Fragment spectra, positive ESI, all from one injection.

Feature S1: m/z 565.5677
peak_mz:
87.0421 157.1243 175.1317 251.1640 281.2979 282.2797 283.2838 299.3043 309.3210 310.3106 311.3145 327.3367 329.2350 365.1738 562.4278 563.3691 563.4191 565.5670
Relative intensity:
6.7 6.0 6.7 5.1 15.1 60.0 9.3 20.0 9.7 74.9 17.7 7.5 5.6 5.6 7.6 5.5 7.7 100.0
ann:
- - - - - [C18H36NO+] - - - [C20H40NO+] - [C20H43N2O+] - - - - - [precursor]
-> [M+H]+ of C36H72N2O2; probably N-[2-(hexadecanoylamino)ethyl]octadecanamide, CCCCCCCCCCCCCCCCCC(=O)NCCNC(=O)CCCCCCCCCCCCCCC or a near isomer. Class: Fatty Acyls. This scan alone may not settle the call. Estimated probability 0.74. RT 8.9 min.
Structure candidates for C36H72N2O2 [M+H]+, most likely first: 0.74 N-[2-(hexadecanoylamino)ethyl]octadecanamide, CCCCCCCCCCCCCCCCCC(=O)NCCNC(=O)CCCCCCCCCCCCCCC; 0.26 not listed

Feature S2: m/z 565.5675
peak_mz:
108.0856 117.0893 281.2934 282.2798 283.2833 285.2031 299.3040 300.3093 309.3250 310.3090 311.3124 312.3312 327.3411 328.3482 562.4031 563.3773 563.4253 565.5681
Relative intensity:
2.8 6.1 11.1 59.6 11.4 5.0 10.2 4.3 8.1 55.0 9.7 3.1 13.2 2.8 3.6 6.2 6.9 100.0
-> The ion is C36H73N2O2+. This scan alone may not settle the call. RT 8.9 min.

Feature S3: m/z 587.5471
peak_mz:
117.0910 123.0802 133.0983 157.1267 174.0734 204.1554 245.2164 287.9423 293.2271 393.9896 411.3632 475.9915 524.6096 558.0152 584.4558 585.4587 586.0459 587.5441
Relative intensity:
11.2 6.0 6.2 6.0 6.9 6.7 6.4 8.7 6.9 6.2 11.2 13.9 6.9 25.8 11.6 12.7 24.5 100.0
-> By mass alone: 123.0802 C8H11O+, 117.0910 C6H13O2+. RT 8.9 min.

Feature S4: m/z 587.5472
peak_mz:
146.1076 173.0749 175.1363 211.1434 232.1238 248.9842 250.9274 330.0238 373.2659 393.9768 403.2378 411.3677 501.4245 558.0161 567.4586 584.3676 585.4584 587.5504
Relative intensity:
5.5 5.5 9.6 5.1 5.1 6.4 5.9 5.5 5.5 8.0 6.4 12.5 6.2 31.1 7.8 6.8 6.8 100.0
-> Ion formula probably C36H72N2NaO2+. This ion alone may not settle the call. RT 8.9 min.

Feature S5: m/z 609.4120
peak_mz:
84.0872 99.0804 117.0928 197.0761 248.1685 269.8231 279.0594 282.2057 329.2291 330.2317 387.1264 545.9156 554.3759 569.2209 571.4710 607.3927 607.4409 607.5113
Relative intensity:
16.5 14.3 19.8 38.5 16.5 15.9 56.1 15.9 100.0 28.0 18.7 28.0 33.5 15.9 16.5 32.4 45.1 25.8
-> By mass alone: 99.0804 C6H11O+. RT 8.9 min.

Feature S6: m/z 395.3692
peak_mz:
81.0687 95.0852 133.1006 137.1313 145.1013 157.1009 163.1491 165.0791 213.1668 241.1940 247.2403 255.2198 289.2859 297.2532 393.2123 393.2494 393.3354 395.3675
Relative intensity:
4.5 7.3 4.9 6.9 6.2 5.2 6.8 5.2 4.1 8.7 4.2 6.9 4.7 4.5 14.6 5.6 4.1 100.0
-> By mass alone: 157.1009 C12H13+, 145.1013 C11H13+, 133.1006 C10H13+, 95.0852 C7H11+. RT 8.9 min.

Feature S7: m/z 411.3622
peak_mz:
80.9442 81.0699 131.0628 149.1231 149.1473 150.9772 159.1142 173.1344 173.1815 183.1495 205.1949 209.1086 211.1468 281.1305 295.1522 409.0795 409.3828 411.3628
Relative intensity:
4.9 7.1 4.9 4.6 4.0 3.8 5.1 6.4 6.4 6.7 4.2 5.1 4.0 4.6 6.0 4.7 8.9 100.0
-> Ion formula probably C29H47O+. This scan alone may not settle the call. RT 9.0 min.

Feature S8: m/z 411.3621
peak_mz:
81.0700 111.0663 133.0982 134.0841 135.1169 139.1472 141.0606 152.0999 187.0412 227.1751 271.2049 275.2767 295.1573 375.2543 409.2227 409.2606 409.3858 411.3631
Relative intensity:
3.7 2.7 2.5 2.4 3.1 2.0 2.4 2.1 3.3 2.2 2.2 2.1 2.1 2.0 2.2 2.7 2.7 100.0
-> Ion formula probably C29H47O+. RT 9.0 min.

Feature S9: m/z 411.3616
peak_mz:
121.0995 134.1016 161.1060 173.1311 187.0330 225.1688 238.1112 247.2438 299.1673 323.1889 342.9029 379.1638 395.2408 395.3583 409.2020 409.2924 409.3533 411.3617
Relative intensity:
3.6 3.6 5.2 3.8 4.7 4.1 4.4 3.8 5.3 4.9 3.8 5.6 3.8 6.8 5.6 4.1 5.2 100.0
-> Ion formula probably C29H47O+. This scan alone may not settle the call. RT 9.0 min.

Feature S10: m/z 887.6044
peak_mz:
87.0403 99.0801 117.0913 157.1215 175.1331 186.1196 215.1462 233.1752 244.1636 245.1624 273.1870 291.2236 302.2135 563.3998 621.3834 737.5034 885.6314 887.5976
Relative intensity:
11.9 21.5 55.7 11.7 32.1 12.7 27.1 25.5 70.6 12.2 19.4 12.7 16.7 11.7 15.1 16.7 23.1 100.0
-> By mass alone: 117.0913 C6H13O2+, 99.0801 C6H11O+. RT 9.0 min.

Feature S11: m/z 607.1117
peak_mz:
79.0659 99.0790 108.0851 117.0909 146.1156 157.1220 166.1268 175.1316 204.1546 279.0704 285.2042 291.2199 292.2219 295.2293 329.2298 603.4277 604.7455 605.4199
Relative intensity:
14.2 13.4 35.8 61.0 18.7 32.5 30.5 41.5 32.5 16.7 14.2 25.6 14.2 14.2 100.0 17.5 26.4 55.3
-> By mass alone: 157.1220 C9H17O2+, 117.0909 C6H13O2+. RT 9.2 min.

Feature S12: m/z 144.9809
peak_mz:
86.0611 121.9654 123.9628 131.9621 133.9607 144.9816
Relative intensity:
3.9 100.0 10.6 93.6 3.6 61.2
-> Likely inorganic or metal-containing ion. Estimated probability 0.80. RT 9.3 min.

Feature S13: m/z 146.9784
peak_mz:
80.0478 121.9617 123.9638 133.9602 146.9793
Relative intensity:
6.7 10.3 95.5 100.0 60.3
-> Likely inorganic or metal-containing ion. Estimated probability 0.80. RT 9.4 min.

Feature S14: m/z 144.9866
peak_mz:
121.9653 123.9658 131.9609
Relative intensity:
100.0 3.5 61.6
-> Likely inorganic or metal-containing ion. Estimated probability 0.80. RT 9.5 min.

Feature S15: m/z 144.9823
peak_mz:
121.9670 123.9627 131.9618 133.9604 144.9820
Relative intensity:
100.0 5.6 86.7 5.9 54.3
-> Likely inorganic or metal-containing ion. Estimated probability 0.80. RT 9.6 min.

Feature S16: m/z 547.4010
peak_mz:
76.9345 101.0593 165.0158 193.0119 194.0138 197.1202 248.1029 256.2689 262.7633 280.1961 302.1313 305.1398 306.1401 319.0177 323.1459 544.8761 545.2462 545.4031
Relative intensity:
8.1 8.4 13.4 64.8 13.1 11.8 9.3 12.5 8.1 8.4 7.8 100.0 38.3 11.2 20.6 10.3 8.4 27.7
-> The ion is C33H55O6+. This scan alone may not settle the call. RT 9.6 min.

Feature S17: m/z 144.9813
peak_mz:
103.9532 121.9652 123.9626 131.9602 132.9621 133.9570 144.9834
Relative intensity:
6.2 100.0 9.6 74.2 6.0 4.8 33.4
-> Likely inorganic or metal-containing ion. Estimated probability 0.80. RT 9.6 min.

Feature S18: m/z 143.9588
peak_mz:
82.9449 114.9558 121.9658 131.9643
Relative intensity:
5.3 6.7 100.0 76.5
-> Likely inorganic or metal-containing ion. Estimated probability 0.80. RT 9.7 min.

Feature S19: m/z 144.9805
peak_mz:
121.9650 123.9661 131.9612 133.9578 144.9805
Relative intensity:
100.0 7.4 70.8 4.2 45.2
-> Likely inorganic or metal-containing ion. Estimated probability 0.80. RT 9.9 min.

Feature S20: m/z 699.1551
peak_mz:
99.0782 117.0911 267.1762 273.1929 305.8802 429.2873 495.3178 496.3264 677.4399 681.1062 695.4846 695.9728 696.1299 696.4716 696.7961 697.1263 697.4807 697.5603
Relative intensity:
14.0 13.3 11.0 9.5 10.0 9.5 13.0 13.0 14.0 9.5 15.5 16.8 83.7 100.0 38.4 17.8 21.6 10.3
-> By mass alone: 117.0911 C6H13O2+. RT 9.9 min.

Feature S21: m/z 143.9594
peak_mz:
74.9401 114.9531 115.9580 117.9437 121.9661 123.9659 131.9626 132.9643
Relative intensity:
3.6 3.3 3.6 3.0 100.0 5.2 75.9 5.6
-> Likely inorganic or metal-containing ion. Estimated probability 0.80. RT 10.0 min.

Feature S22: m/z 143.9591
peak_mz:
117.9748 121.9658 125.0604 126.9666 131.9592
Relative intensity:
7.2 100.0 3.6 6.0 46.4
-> Likely inorganic or metal-containing ion. This scan alone may not settle the call. Estimated probability 0.78. RT 10.0 min.

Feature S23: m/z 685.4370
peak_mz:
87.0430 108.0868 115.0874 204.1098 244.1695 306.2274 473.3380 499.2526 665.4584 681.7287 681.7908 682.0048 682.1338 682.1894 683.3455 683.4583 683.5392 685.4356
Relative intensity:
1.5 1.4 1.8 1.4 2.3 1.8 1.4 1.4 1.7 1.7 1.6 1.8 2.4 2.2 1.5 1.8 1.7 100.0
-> The ion is C42H63NaO4P+. This ion alone may not settle the call. RT 10.0 min.

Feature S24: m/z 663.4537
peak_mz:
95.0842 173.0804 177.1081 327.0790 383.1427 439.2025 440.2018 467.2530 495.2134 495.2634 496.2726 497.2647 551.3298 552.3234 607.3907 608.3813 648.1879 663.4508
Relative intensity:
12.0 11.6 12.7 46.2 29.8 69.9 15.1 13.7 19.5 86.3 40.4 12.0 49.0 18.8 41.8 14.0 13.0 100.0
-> The ion is C42H64O4P+. RT 10.0 min.

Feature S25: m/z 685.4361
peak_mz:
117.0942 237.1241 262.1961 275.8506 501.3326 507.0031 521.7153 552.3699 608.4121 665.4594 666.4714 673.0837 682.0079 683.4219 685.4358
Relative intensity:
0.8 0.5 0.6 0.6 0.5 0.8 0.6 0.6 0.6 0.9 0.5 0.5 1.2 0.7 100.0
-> The ion is C42H63NaO4P+. This ion alone may not settle the call. RT 10.0 min.
